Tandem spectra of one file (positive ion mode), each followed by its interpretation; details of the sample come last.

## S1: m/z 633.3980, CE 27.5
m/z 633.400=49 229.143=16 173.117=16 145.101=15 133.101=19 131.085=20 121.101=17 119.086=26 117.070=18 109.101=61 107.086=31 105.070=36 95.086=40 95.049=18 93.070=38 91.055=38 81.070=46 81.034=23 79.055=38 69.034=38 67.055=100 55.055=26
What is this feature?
By mass alone: 133.101 C10H13+, 131.085 C10H11+, 121.101 C9H13+, 119.086 C9H11+, 117.070 C9H9+, 109.101 C8H13+, 107.086 C8H11+, 105.070 C8H9+, 95.086 C7H11+, 95.049 C6H7O+, 93.070 C7H9+, 91.055 C7H7+, 81.070 C6H9+, 81.034 C5H5O+, 79.055 C6H7+. Commonly read as 91.055 (benzyl or tropylium), though other structures fit.

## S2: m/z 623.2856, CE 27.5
m/z 623.286=100[C36H39N4O6+ precursor] 593.280=3 563.266=19[C34H35N4O4+ (loss of C2H4O2)] 533.253=12[C30H35N3O6+•] 477.227=5[C29H33O6+] 476.219=5[C27H30N3O5+] 459.218=3 447.221=6[C31H29NO2+•] 446.210=6 445.201=8 443.188=3[C29H23N4O+] 433.202=2 431.229=2[C22H31N4O5+] 431.186=4 419.226=4[C30H29NO+•] 95.086=2[C7H11+] 93.070=2[C7H9+] 91.055=3[C7H7+] 81.070=3[C6H9+] 79.055=3[C6H7+] 67.055=3[C5H7+] 55.055=2[C4H7+]
Annotation?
Ion formula probably C36H39N4O6+. Estimated probability 0.63.

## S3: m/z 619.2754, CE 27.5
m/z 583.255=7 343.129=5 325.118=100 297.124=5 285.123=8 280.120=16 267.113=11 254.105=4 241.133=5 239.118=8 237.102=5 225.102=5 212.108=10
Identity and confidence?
Unassigned.

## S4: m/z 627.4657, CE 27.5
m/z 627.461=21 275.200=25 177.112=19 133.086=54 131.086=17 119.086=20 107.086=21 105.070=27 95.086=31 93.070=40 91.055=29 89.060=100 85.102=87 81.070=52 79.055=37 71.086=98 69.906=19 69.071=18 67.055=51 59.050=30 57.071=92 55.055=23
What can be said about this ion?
By mass alone: 133.086 C6H13O3+, 131.086 C10H11+, 119.086 C9H11+, 107.086 C8H11+, 105.070 C8H9+, 95.086 C7H11+, 93.070 C7H9+, 91.055 C7H7+, 89.060 C4H9O2+, 85.102 C6H13+, 81.070 C6H9+. Commonly read as 133.086 (polyethylene glycol unit), 91.055 (benzyl or tropylium), 89.060 (polyethylene glycol unit), though other structures fit.

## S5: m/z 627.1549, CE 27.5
m/z 591.135=25[C27H27O15+ (loss of 2 H2O)] 573.124=33[C27H25O14+ (loss of 3 H2O)] 555.113=21[C27H23O13+ (loss of H8O4)] 543.113=22[C26H23O13+ (loss of CH8O4)] 513.103=25[C25H21O12+] 507.114=22[C23H23O13+] 489.103=99[C23H21O12+] 471.093=28 459.092=35[C22H19O11+] 453.082=21 441.082=42 435.070=20 423.071=24 411.071=49 383.076=21[C20H15O8+] 381.060=34 369.060=56[C19H13O8+] 357.060=100[C18H13O8+] 353.065=19[C19H13O7+] 339.050=38[C18H11O7+] 327.050=65[C17H11O7+] 153.018=26[C7H5O4+]
Annotation?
Tentatively O=c1cc(-c2cc(O)c(O)c(O)c2)oc2c(C3OC(CO)C(O)C(O)C3O)c(O)c(C3OC(CO)C(O)C(O)C3O)c(O)c12 or a related isomer (C27H30O17, [M+H]+). Estimated probability 0.51.

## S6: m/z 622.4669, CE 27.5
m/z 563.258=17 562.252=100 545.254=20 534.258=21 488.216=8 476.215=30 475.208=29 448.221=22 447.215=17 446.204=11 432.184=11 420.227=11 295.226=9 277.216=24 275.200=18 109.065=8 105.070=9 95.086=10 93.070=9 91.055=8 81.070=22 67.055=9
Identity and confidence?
By mass alone: 109.065 C7H9O+, 105.070 C8H9+, 95.086 C7H11+, 93.070 C7H9+, 91.055 C7H7+, 81.070 C6H9+.

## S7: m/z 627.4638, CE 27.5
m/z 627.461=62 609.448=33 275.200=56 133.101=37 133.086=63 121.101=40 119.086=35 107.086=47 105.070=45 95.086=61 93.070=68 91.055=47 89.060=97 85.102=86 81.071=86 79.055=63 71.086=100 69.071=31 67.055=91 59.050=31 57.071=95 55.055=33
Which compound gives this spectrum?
By mass alone: 133.101 C10H13+, 133.086 C6H13O3+, 121.101 C9H13+, 119.086 C9H11+, 107.086 C8H11+, 105.070 C8H9+, 95.086 C7H11+, 93.070 C7H9+, 91.055 C7H7+, 89.060 C4H9O2+, 85.102 C6H13+, 81.071 C6H9+, 79.055 C6H7+. Commonly read as 133.086 (polyethylene glycol unit), 91.055 (benzyl or tropylium), 89.060 (polyethylene glycol unit), though other structures fit.

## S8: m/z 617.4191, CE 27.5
m/z 181.123=47[C11H17O2+] 157.101=58[C12H13+] 145.101=70[C11H13+] 143.086=46[C11H11+] 133.101=52[C10H13+] 131.085=47[C10H11+] 121.101=45[C9H13+] 119.086=83[C9H11+] 107.086=90[C8H11+] 105.070=87[C8H9+] 97.065=51[C6H9O+] 95.086=63[C7H11+] 95.050=47[C6H7O+] 93.070=79[C7H9+] 91.055=62[C7H7+] 83.086=100[C6H11+] 81.071=59[C6H9+] 79.055=51[C6H7+] 69.915=44 67.055=65[C5H7+] 57.071=50[C4H9+] 55.055=76[C4H7+]
Which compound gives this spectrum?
Ion formula probably C40H57O5+. Estimated probability 0.87.

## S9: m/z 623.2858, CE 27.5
m/z 623.286=100[C36H39N4O6+ precursor] 581.275=4 579.257=3 563.265=14[C34H35N4O4+ (loss of C2H4O2)] 535.258=2 521.261=4 519.239=13[C32H31N4O3+] 477.237=4 476.222=3 475.212=2[C29H31O6+] 463.213=2 461.199=2[C29H25N4O2+] 435.218=2 433.202=6 432.194=4[C27H28O5+•] 431.182=3 419.182=3 418.179=2 417.166=4[C33H21+] 405.211=4[C29H27NO+•] 403.192=2 389.178=2[C26H21N4+]
What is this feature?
Ion formula probably C36H39N4O6+. Estimated probability 0.51.

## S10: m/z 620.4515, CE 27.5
m/z 293.211=54[C18H29O3+] 275.200=100[C18H27O2+] 223.133=18[C13H19O3+] 163.112=25[C11H15O+] 149.096=17[C10H13O+] 147.117=14[C11H15+] 145.101=19[C11H13+] 133.101=17[C10H13+] 119.086=23[C9H11+] 109.065=14[C7H9O+] 107.086=19[C8H11+] 105.070=26[C8H9+] 95.086=17[C7H11+] 95.050=33[C6H7O+] 93.070=28[C7H9+] 91.055=26[C7H7+] 83.086=23[C6H11+] 81.071=46[C6H9+] 79.055=29[C6H7+] 69.071=13[C5H9+] 67.055=28[C5H7+] 55.055=25[C4H7+]
What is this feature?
Ion formula probably C36H62NO7+. Estimated probability 0.81.

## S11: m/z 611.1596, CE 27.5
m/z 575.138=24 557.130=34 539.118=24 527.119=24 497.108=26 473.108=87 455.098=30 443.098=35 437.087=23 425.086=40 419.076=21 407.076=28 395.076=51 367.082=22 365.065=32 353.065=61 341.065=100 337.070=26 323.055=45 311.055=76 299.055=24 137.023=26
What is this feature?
Composition C27H31O16+; not identified further.

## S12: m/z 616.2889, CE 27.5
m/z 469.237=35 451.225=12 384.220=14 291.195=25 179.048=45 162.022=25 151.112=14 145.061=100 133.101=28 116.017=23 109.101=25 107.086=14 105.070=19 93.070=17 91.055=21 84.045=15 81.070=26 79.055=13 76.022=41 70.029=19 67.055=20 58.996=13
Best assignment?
By mass alone: 151.112 C10H15O+, 133.101 C10H13+, 109.101 C8H13+, 107.086 C8H11+, 105.070 C8H9+, 93.070 C7H9+, 91.055 C7H7+, 84.045 C4H6NO+, 81.070 C6H9+, 79.055 C6H7+. Commonly read as 91.055 (benzyl or tropylium), though other structures fit.

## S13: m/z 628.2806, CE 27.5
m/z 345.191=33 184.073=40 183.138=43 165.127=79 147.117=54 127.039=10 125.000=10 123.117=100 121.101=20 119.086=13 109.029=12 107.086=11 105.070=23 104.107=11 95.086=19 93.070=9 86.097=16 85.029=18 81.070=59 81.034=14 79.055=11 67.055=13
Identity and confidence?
By mass alone: 165.127 C11H17O+, 147.117 C11H15+, 127.039 C6H7O3+, 123.117 C9H15+, 121.101 C9H13+, 119.086 C9H11+, 109.029 C6H5O2+, 107.086 C8H11+, 105.070 C8H9+, 104.107 C5H14NO+, 95.086 C7H11+, 93.070 C7H9+, 86.097 C5H12N+, 85.029 C4H5O2+, 81.070 C6H9+.

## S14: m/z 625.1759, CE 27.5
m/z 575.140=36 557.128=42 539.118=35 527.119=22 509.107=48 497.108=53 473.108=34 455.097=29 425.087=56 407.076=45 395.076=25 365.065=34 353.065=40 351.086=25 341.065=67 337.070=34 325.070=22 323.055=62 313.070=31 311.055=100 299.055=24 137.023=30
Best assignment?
By mass alone: 137.023 C7H5O3+.

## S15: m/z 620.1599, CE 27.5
m/z 602.149=45 584.140=67[C28H26NO13+ (loss of 2 H2O)] 566.129=42[C28H24NO12+ (loss of 3 H2O)] 554.130=47[C27H24NO12+ (loss of CH6O3)] 548.120=23[C28H22NO11+ (loss of H8O4)] 524.118=100[C23H24O14+•] 500.119=76[C24H22NO11+] 482.108=64[C24H20NO10+] 470.109=60[C23H20NO10+] 452.098=33[C23H18NO9+] 434.086=46[C20H18O11+•] 425.086=25 365.065=25 353.065=49 341.065=40[C18H13O7+] 337.070=35 325.071=30[C18H13O6+] 324.062=26 323.055=75[C18H11O6+] 311.054=62 310.046=23 137.023=38[C7H5O3+]
Annotation?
Likely formula C28H29NO15 ([M+H]+, ion C28H30NO15+). Estimated probability 0.76.

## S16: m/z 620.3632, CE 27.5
m/z 405.262=48 387.250=56 369.242=37 149.023=42[C8H5O3+] 145.049=34[C6H9O4+] 133.101=28[C10H13+] 131.085=26[C10H11+] 127.039=69[C6H7O3+] 119.086=26[C9H11+] 109.101=27[C8H13+] 107.086=32[C8H11+] 105.070=48[C8H9+] 97.029=46[C5H5O2+] 95.086=40[C7H11+] 93.070=68[C7H9+] 91.055=36[C7H7+] 85.029=100[C4H5O2+] 81.070=54[C6H9+] 81.034=39[C5H5O+] 79.055=35[C6H7+] 69.034=86[C4H5O+] 67.055=61[C5H7+]
Identity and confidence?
Tentatively CCC=CCC=CCC=CCCCCCCCC(=O)OCC1OC(CO)(OC2OC(CO)C(O)C(O)C2O)C(O)C1O or a related isomer (C30H50O12, [M+NH4]+). Estimated probability 0.51.
Structure candidates for C30H50O12 [M+NH4]+, most likely first: CCC=CCC=CCC=CCCCCCCCC(=O)OCC1OC(CO)(OC2OC(CO)C(O)C(O)C2O)C(O)C1O: 0.07; CCC=CCC=CCC=CCCCCCCCC(=O)OCC1OC(OC2(CO)OC(CO)C(O)C2O)C(O)C(O)C1O: 0.07; CCC=CCC=CCC=CCCCCCCCC(=O)OCC1(OC2OC(CO)C(O)C(O)C2O)OC(CO)C(O)C1O: 0.07; not listed: 0.79

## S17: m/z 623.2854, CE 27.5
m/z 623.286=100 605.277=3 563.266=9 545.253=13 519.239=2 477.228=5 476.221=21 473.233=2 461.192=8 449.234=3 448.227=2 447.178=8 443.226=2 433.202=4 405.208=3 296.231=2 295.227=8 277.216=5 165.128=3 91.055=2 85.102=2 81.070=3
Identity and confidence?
Neutral losses: H2O to 605.277, C2H4O2 to 563.266. By mass alone: 165.128 C11H17O+, 91.055 C7H7+, 85.102 C6H13+, 81.070 C6H9+.

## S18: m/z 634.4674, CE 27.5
m/z 307.227=21[C19H31O3+] 293.211=27[C18H29O3+] 275.201=100[C18H27O2+] 159.117=10[C12H15+] 147.116=11[C11H15+] 145.102=10[C11H13+] 133.101=16[C10H13+] 131.086=12[C10H11+] 121.101=12[C9H13+] 119.086=16[C9H11+] 111.044=10[C6H7O2+] 109.065=20[C7H9O+] 107.086=14[C8H11+] 105.070=18[C8H9+] 95.086=20[C7H11+] 93.070=18[C7H9+] 91.055=21[C7H7+] 81.071=56[C6H9+] 79.055=24[C6H7+] 71.050=10[C4H7O+] 69.071=12[C5H9+] 67.055=26[C5H7+]
Identity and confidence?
Ion formula probably C37H64NO7+. Estimated probability 0.60.

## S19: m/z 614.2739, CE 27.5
m/z 539.241=15 467.221=100[C23H35N2O6S+] 449.210=27[C23H33N2O5S+] 364.194=24 308.091=21[C10H18N3O6S+] 289.180=26[C18H25O3+] 240.105=11[C12H18NO2S+] 233.059=39 179.048=30[C5H11N2O3S+] 162.022=23[C5H8NO3S+] 144.011=10[C5H6NO2S+] 116.017=16[C4H6NOS+] 109.065=24[C7H9O+] 107.049=10[C7H7O+] 93.070=11[C7H9+] 91.055=10[C7H7+] 84.045=10[C4H6NO+] 81.071=49[C6H9+] 79.055=19[C6H7+] 76.022=50[C2H6NS+] 67.055=11[C5H7+] 58.996=13[C2H3S+]
Annotation?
Likely formula C28H43N3O10S ([M+H]+, ion C28H44N3O10S+). Estimated probability 0.75.

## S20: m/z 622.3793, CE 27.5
m/z 407.279=61 389.268=63 371.258=68 145.050=37[C6H9O4+] 133.101=21[C10H13+] 127.039=69[C6H7O3+] 121.101=21[C9H13+] 109.102=20[C8H13+] 107.086=29[C8H11+] 105.070=27[C8H9+] 97.029=47[C5H5O2+] 95.086=50[C7H11+] 93.070=45[C7H9+] 91.055=26[C7H7+] 85.029=100[C4H5O2+] 81.070=68[C6H9+] 81.034=45[C5H5O+] 79.055=34[C6H7+] 69.071=27[C5H9+] 69.034=91[C4H5O+] 67.055=67[C5H7+] 55.055=18[C4H7+]
Identity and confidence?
Tentatively CCCCCC=CCC=CCCCCCCCC(=O)OCC1(OC2OC(CO)C(O)C(O)C2O)OC(CO)C(O)C1O or a related isomer (C30H52O12, [M+NH4]+). Estimated probability 0.50.

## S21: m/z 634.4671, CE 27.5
m/z 307.226=36 293.211=15 275.200=100[C18H27O2+] 159.117=13[C12H15+] 147.117=19[C11H15+] 133.101=23[C10H13+] 131.086=13[C10H11+] 121.101=15[C9H13+] 119.086=34[C9H11+] 109.065=36[C7H9O+] 107.086=22[C8H11+] 107.049=13[C7H7O+] 105.070=35[C8H9+] 95.086=31[C7H11+] 95.050=14[C6H7O+] 93.070=26[C7H9+] 91.055=34[C7H7+] 83.086=13[C6H11+] 81.070=94[C6H9+] 79.055=37[C6H7+] 67.055=37[C5H7+] 55.055=17[C4H7+]
What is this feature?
Ion formula probably C37H64NO7+. Estimated probability 0.60.

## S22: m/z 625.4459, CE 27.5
m/z 625.448=100[C39H61O6+ precursor] 607.437=62[C39H59O5+ (loss of H2O)] 349.237=28[C21H33O4+] 275.200=43[C18H27O2+] 159.116=32[C12H15+] 157.101=30[C12H13+] 145.101=38[C11H13+] 143.086=26[C11H11+] 133.101=37[C10H13+] 131.086=40[C10H11+] 119.086=42[C9H11+] 107.086=28[C8H11+] 105.070=66[C8H9+] 97.065=50[C6H9O+] 95.086=47[C7H11+] 93.070=48[C7H9+] 91.055=52[C7H7+] 81.070=63[C6H9+] 79.055=48[C6H7+] 69.071=71[C5H9+] 67.055=59[C5H7+] 55.019=41[C3H3O+]
What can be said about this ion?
Ion formula probably C39H61O6+. Estimated probability 0.81.

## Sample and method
Organism listed for the study: Passiflora edulis
Instrument: Q Exactive
Data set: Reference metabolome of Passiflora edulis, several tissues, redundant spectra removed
